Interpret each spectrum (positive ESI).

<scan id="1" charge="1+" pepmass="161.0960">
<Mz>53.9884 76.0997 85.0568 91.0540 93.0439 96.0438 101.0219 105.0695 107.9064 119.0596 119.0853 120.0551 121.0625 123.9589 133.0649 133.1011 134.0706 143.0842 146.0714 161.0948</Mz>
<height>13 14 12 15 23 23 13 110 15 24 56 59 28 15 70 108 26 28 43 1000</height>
<ann>"" "" "" "C7H7+ loss of C4H6O" "" "" "" "C8H9+ loss of C3H4O" "" "" "C9H11+ loss of C2H2O" "" "" "" "C9H9O+ loss of C2H4" "C10H13+ loss of CO" "" "" "C10H10O+•" "C11H13O+ precursor"</ann>
</scan>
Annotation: The ion is C11H13O+. This scan alone may not settle the call. Estimated probability 0.98. Elutes at 0.1 min.

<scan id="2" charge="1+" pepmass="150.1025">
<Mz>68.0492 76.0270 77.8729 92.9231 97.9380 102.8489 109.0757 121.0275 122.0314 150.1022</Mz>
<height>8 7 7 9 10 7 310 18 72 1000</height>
<ann>"" "" "" "" "" "" "C6H9N2+ loss of C2H3N" "" "" "C8H12N3+ precursor"</ann>
</scan>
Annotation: The ion is C8H12N3+. This scan alone may not settle the call. Estimated probability 0.97. Elutes at 0.4 min.

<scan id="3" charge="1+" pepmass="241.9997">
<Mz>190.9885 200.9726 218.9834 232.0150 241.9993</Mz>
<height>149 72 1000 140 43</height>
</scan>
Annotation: Likely inorganic or metal-containing ion. Estimated probability 0.80. Elutes at 0.6 min.

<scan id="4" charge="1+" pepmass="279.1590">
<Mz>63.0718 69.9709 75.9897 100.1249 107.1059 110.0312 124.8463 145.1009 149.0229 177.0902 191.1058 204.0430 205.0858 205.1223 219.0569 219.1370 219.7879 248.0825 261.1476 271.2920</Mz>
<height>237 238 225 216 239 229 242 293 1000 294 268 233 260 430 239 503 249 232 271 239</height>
<ann>"" "" "" "" "" "" "" "C11H13+" "C8H5O3+" "C11H13O2+" "C12H15O2+ loss of C4H8O2" "" "C12H13O3+ loss of C4H10O" "C13H17O2+ loss of C3H6O2" "" "C14H19O2+ loss of C2H4O2" "" "" "C16H21O3+ loss of H2O" ""</ann>
</scan>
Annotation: Tentatively Dibutyl phthalate, CCCCOC(=O)c1ccccc1C(=O)OCCCC or a related isomer (C16H22O4, [M+H]+). Likely class: Benzene and substituted derivatives. Estimated probability 0.60. Elutes at 0.5 min.
Possible structures for C16H22O4 [M+H]+ (probability): 0.39 Dibutyl phthalate, CCCCOC(=O)c1ccccc1C(=O)OCCCC | 0.04 Butyl isobutyl phthalate, CCCCOC(=O)c1ccccc1C(=O)OCC(C)C | 0.03 di-sec-butyl phthalate, CCC(C)OC(=O)c1ccccc1C(=O)OC(C)CC | 0.03 Diisobutyl phthalate, CC(C)COC(=O)c1ccccc1C(=O)OCC(C)C | 0.03 2-Methyl butyl propyl phthalate, CCCOC(=O)c1ccccc1C(=O)OCC(C)CC | 0.48 other

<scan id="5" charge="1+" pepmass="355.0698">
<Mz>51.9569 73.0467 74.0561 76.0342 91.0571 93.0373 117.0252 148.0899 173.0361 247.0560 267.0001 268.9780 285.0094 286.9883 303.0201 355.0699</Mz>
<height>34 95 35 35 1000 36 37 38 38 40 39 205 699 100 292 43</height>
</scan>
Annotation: Likely siloxane background ion. Estimated probability 0.95. Elutes at 0.4 min.

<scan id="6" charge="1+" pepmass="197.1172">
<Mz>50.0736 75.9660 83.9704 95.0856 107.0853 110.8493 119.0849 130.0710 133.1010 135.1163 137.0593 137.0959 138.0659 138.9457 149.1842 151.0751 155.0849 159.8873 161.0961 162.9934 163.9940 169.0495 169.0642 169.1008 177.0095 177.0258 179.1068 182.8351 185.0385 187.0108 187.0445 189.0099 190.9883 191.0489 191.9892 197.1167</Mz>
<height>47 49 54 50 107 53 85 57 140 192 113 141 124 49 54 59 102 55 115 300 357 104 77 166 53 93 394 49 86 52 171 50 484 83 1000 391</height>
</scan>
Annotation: The ion is C11H17O3+. Elutes at 0.6 min.

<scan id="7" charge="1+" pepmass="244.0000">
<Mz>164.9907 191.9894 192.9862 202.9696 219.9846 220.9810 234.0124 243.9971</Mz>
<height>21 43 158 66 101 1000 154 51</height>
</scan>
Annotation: Likely inorganic or metal-containing ion. Estimated probability 0.80. Elutes at 0.7 min.

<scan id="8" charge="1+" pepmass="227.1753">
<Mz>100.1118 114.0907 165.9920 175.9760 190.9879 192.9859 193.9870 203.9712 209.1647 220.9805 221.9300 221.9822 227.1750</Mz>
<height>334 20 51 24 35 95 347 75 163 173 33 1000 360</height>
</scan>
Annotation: The ion is C12H23N2O2+. This scan alone may not settle the call. Some main peaks are unassigned, so the spectrum may be mixed. Elutes at 0.6 min.

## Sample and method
Source given for the study: environmental samples
Instrument: Q Exactive
Preparation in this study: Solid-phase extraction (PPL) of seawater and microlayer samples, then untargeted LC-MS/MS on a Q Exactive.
Setting: seaspray mesocosm
Material: dissolved organic matter
Extract: solid-phase extraction (PPL)
Data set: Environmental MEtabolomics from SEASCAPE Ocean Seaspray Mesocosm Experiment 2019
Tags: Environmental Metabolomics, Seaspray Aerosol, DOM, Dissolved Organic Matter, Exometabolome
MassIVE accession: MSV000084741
